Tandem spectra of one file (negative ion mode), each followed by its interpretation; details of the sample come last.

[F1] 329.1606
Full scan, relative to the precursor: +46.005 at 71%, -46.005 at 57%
329.1610 <999> precursor
59.0140 <945> C2H3O2-
283.2658 <522>
87.0088 <512> C3H3O3-
99.0452 <242> C5H7O2-
163.0190 <205>
269.1056 <203>
143.0720 <200> C7H11O3-
Tentative composition C16H25O7-. This scan alone may not settle the call. (p = 0.88). RT 6.3 min. Energy setting: 30.

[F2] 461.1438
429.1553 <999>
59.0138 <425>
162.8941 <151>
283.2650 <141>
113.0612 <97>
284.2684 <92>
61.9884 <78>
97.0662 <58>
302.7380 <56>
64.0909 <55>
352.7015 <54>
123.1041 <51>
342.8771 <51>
Tentative formulas, best first: C23H25O10- (47% of fragment height); C17H26N4O9P- (53% of fragment height). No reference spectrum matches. The spectrum may be mixed. RT 6.3 min. Energy setting: 30.

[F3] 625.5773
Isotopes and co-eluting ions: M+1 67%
283.2644 <999> C18H35O2-
284.2698 <40>
283.2242 <32>
158.9750 <30>
283.2328 <19>
Tentative composition C39H77O5-. This scan alone may not settle the call. (p = 0.80). RT 6.3 min. Energy setting: 30.

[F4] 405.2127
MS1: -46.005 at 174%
59.0138 <999> C2H3O2-
87.0091 <328> C3H3O3-
97.0656 <255> C6H9O-
128.0962 <234>
138.0628 <223>
113.0617 <223> C6H9O2-
354.1137 <205>
222.7403 <192>
247.1086 <187>
97.8878 <185>
Tentative composition C19H33O9-. (p = 0.59). RT 6.3 min. Energy setting: 30.

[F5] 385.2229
59.0139 <999> C2H3O2-
100.7728 <542>
113.0608 <499> C6H9O2-
117.3452 <460>
Tentative composition C20H33O7-. (p = 0.50) The spectrum may be mixed. RT 6.3 min. Energy setting: 30.

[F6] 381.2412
283.2646 <999> C18H35O2-
368.2919 <86>
169.5824 <76>
Tentative composition C18H38O6P-. This scan alone may not settle the call. (p = 0.83). RT 6.3 min. Energy setting: 30.

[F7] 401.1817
59.0138 <999> C2H3O2-
106.0413 <15>
236.1985 <14>
228.8954 <13>
110.9099 <13>
Tentative composition C19H29O9-. This scan alone may not settle the call. (p = 0.89) The spectrum may be mixed. RT 6.3 min. Energy setting: 30.

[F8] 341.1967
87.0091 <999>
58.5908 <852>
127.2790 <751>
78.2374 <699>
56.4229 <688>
The ion is C18H29O6-. This scan alone may not settle the call. The spectrum may be mixed. RT 6.3 min. Energy setting: 30.

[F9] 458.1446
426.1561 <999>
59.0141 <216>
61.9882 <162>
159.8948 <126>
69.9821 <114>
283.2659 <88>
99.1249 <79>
No formula scored well. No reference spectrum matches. RT 6.3 min. Energy setting: 30.

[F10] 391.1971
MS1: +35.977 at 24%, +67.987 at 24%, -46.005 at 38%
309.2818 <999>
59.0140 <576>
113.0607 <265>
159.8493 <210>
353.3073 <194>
Tentative composition C18H31O9-. This scan alone may not settle the call. Much of the strong signal is not assigned to this ion. RT 6.3 min. Energy setting: 30.

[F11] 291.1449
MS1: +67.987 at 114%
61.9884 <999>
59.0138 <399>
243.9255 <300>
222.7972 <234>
The ion is C13H23O7-. Another ion of the same compound would help confirm this. Much of the strong signal is not assigned to this ion. RT 6.3 min. Energy setting: 30.

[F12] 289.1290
59.0138 <999> C2H3O2-
289.1297 <239> precursor
113.0606 <161> C6H9O2-
58.0063 <104>
87.0086 <98> C3H3O3-
99.9874 <85>
71.0144 <84> C3H3O2-
226.1632 <82>
204.1345 <77>
203.0920 <73> C9H15O5-
88.0371 <71>
Tentative composition C13H21O7-. (p = 0.57). RT 6.3 min. Energy setting: 30.

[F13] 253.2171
253.2173 <999> precursor
209.1549 <689> C13H21O2-
222.5165 <117>
243.6429 <104>
Likely formula C16H30O2 ([M-H]-, ion C16H29O2-). This scan alone may not settle the call. (p = 0.73) The spectrum may be mixed. RT 6.3 min. Energy setting: 30.

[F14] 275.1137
59.0139 <999> C2H3O2-
87.0086 <630> C3H3O3-
275.1160 <612> precursor
99.0451 <425> C5H7O2-
73.0297 <410> C3H5O2-
95.0501 <339> C6H7O-
Tentative composition C12H19O7-. (p = 0.66) The spectrum may be mixed. RT 6.3 min. Energy setting: 30.

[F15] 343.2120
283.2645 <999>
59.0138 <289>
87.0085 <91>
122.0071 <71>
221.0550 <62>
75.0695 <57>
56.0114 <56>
The ion is C18H31O6-. This scan alone may not settle the call. Much of the strong signal is not assigned to this ion. The spectrum may be mixed. RT 6.3 min. Energy setting: 30.

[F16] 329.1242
59.0139 <999> C2H3O2-
143.0717 <649> C7H11O3-
87.0092 <598> C3H3O3-
283.2638 <530>
163.9924 <238>
Tentative composition C15H21O8-. (p = 0.73) The spectrum may be mixed. RT 6.3 min. Energy setting: 30.

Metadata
MS platform: Thermo Orbitrap ID-X Tribrid
Study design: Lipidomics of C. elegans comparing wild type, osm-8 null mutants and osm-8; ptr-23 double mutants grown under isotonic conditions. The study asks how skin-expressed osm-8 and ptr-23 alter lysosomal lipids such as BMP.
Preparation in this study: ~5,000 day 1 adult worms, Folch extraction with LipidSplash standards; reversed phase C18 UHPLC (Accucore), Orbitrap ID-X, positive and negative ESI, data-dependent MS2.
Method: negative mode lipidomics, C18
Run type: pooled QC
This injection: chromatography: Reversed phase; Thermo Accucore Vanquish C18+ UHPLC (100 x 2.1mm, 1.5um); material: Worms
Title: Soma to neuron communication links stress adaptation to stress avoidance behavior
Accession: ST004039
